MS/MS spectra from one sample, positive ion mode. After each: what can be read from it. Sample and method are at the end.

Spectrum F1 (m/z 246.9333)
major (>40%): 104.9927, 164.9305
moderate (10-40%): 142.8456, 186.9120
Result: Reads as inorganic or metal-containing ion. (p = 0.65) The spectrum may be mixed. Eluted at 0.6 min. CE 30.

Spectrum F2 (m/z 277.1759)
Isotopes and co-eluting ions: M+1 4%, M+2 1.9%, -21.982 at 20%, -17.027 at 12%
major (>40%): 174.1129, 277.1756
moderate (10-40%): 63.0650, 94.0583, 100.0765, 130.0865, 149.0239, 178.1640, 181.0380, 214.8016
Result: Ranked ion formulas (unconfirmed): C12H25N2O5+ 0.57. Under C12H25N2O5+: assigned ions: 174.1129 C8H16NO3+, 149.0239 C8H5O3+, 130.0865 C6H12NO2+, 100.0765 C5H10NO+. Eluted at 0.6 min. CE 30.

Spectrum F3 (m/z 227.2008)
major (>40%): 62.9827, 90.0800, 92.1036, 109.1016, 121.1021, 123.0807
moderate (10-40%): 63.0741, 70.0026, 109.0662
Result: Best ion formula, uncertain: C14H27O2+. Some main peaks are unassigned, so the spectrum may be mixed. The spectrum may be mixed. Eluted at 0.6 min. CE 30.

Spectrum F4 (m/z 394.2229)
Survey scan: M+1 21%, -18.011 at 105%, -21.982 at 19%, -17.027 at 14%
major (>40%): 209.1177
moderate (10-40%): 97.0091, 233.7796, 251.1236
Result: [M+NH4]+ of C21H28O6; best candidate, uncertain: Bisphenol A bis(2,3-dihydroxypropyl) ether, CC(C)(c1ccc(OCC(O)CO)cc1)c1ccc(OCC(O)CO)cc1. Some main peaks are unassigned, so the spectrum may be mixed. Eluted at 0.6 min. CE 30.

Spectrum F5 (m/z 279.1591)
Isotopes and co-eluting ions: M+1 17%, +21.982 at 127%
major (>40%): 149.0235 [C8H5O3+]
moderate (10-40%): 57.0709 [C4H9+]
minor (<10%): 201.0047, 222.9884
Result: [M+H]+ of C16H22O4; a weak lead is Diisobutyl phthalate, CC(C)COC(=O)c1ccccc1C(=O)OCC(C)C or something close to it. Class: Benzene and substituted derivatives. (p = 0.52). Eluted at 0.5 min. CE 30.
Ranked candidates for C16H22O4 [M+H]+: Dibutyl phthalate, CCCCOC(=O)c1ccccc1C(=O)OCCCC (0.30) | Diisobutyl phthalate, CC(C)COC(=O)c1ccccc1C(=O)OCC(C)C (0.13) | MEHP, CCCCC(CC)COC(=O)c1ccccc1C(=O)O (0.06) | not listed (0.51)

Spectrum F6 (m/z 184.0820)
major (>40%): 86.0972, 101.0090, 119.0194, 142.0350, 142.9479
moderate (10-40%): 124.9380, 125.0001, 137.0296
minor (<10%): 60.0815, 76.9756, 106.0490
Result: Losses from the precursor: C3H6 to 142.0350. The spectrum may be mixed. Eluted at 0.6 min. CE 30.

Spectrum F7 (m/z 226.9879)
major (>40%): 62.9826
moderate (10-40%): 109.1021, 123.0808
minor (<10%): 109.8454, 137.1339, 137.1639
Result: Likely salt cluster ion: C4H7O5Na4+. A better scan would help confirm this. (p = 0.94) The spectrum may be mixed. Eluted at 0.5 min. CE 30.

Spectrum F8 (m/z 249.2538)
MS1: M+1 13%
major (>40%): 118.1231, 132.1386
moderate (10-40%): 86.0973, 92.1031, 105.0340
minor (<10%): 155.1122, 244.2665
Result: Low-mass fragments fit 132.1386 C7H18NO+, 118.1231 C6H16NO+. Eluted at 0.6 min. CE 30.

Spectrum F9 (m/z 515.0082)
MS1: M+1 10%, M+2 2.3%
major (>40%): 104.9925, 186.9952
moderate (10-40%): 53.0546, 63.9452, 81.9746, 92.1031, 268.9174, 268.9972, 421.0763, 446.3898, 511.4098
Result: Likely salt cluster ion: C12H18O12Na7+. (p = 0.53). Eluted at 0.6 min. CE 30.

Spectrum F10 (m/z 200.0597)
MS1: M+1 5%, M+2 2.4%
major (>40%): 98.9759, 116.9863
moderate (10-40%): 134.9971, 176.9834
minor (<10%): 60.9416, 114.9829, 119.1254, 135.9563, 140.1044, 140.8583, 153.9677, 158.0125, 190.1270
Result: Likely calcium adduct ion: CaC7H14NO3+. (p = 0.78). Eluted at 0.6 min. CE 30.

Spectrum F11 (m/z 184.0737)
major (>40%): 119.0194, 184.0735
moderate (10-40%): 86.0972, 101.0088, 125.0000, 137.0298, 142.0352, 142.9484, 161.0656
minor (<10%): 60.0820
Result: Best ion formula, uncertain: C5H15NO4P+. This spectrum alone may not be enough to confirm it. Some main peaks are unassigned, so the spectrum may be mixed. The spectrum may be mixed. Eluted at 0.6 min. CE 30.

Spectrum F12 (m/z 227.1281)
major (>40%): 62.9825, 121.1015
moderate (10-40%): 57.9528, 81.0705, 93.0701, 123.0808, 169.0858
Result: Best ion formula, uncertain: C12H19O4+. This spectrum alone may not be enough to confirm it. The spectrum may be mixed. Eluted at 0.6 min. CE 30.

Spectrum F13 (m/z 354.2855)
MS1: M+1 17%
major (>40%): 103.0759 [C5H11O2+]
moderate (10-40%): 59.0500 [C3H7O+], 61.0035, 258.9846
minor (<10%): 52.8938
Result: Best ion formula, uncertain: C17H40NO6+. Class: Organooxygen compounds. A better scan would help confirm this. (p = 0.69). Eluted at 0.6 min. CE 30.
Ranked candidates for C17H36O6 [M+NH4]+: CCCCCCOCCOCCOCCOCCOCCOC (0.14) | not listed (0.86)

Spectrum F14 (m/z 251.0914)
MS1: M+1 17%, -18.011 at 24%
major (>40%): 59.0500 [C3H7O+], 69.0345 [C4H5O+], 83.0498 [C5H7O+], 98.9848, 129.0549 [C6H9O3+]
moderate (10-40%): 57.0346 [C3H5O+], 77.9057, 162.8217, 176.8927
Result: Best ion formula, uncertain: C13H15O5+. (p = 0.74). Eluted at 0.5 min. CE 30.

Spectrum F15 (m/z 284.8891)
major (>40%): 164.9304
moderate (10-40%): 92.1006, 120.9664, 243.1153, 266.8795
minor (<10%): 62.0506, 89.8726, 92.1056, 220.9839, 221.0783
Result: Reads as inorganic or metal-containing ion. (p = 0.80) The spectrum may be mixed. Eluted at 0.6 min. CE 30.

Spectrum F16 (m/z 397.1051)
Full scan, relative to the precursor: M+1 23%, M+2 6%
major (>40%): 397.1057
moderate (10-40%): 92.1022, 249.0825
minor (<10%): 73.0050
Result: Best ion formula, uncertain: C20H22KO6+. Another ion of the same compound would help confirm this. Eluted at 0.6 min. CE 30.

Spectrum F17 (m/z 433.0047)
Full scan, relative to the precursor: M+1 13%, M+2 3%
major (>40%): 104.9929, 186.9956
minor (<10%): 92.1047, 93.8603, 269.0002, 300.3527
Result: Likely salt cluster ion: C10H15O10Na6+. (p = 0.87). Eluted at 0.6 min. CE 30.

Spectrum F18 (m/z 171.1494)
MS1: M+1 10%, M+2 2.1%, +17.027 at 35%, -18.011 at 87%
major (>40%): 72.0454 [C3H6NO+ (C6H13N lost)], 89.0717 [C3H9N2O+ (C6H10 lost)], 171.1494 [C9H19N2O+ (precursor)]
moderate (10-40%): 83.0863 [C6H11+ (C3H8N2O lost)], 92.1034, 111.0804 [C7H11O+ (C2H8N2 lost)]
Result: Ion C9H19N2O+, likely [M+H]+ of C9H18N2O; structure open. (p = 0.89). Eluted at 0.6 min. CE 30.
Ranked candidates for C9H18N2O [M+H]+: 3-Cyclohexyl-1,1-dimethylurea, CN(C)C(=O)NC1CCCCC1 (0.29) | not listed (0.71)

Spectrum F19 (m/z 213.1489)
major (>40%): 95.0864 [C7H11+], 109.1015 [C8H13+], 196.1332
Result: Best ion formula, uncertain: C12H21O3+. (p = 0.58) The spectrum may be mixed. Eluted at 0.6 min. CE 30.
Ranked candidates for C12H20O3 [M+H]+: (1,7,7-trimethyl-2-bicyclo[2.2.1]heptanyl) 2-hydroxyacetate, CC1(C)C2CCC1(C)C(OC(=O)CO)C2 (0.06) | [(2E)-3,7-dimethylocta-2,6-dienyl] 2-hydroxyacetate, CC(C)=CCCC(C)=CCOC(=O)CO (0.04) | not listed (0.90)

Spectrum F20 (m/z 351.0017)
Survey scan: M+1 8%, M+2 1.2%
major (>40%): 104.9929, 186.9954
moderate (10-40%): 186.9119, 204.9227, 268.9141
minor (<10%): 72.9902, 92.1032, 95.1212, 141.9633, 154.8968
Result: Likely salt cluster ion: C8H12O8Na5+. (p = 0.97). Eluted at 0.5 min. CE 30.

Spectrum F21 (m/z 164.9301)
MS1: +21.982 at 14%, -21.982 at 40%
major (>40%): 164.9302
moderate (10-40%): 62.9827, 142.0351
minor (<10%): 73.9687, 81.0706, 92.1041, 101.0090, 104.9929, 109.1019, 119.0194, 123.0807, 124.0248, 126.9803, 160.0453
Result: No confident match or formula. Eluted at 0.5 min. CE 30.

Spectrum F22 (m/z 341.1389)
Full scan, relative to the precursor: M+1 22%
major (>40%): 91.0549 [C7H7+]
moderate (10-40%): 59.9789, 62.8881, 71.0865 [C5H11+], 72.9134, 92.1036, 329.1199
Result: Best ion formula, uncertain: C20H21O5+. (p = 0.74). Eluted at 0.6 min. CE 30.

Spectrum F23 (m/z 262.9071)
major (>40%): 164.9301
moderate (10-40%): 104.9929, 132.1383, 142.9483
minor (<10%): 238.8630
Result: Reads as inorganic or metal-containing ion. A better scan would help confirm this. (p = 0.78) The spectrum may be mixed. Eluted at 0.6 min. CE 30.

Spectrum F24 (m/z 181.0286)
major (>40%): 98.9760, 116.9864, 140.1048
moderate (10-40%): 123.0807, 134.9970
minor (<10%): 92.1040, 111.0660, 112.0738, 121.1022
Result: Likely calcium adduct ion: CaC6H9N2O2+. (p = 0.52) The spectrum may be mixed. Eluted at 0.6 min. CE 30.

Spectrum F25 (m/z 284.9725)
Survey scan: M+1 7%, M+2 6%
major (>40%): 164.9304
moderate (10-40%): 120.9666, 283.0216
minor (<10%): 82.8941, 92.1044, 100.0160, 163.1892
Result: Reads as inorganic or metal-containing ion. (p = 0.80). Eluted at 0.5 min. CE 30.

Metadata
Organism: Homo sapiens
Mass spectrometer: Thermo Q Exactive Orbitrap
Run details: method: positive ion mode, C18 reversed phase; material: melanoma cells; strain: A375; extract: methanol; chromatography: Reversed phase; Phenomenex Kinetex C18 (30 x 2.1mm,1.7 um)
Data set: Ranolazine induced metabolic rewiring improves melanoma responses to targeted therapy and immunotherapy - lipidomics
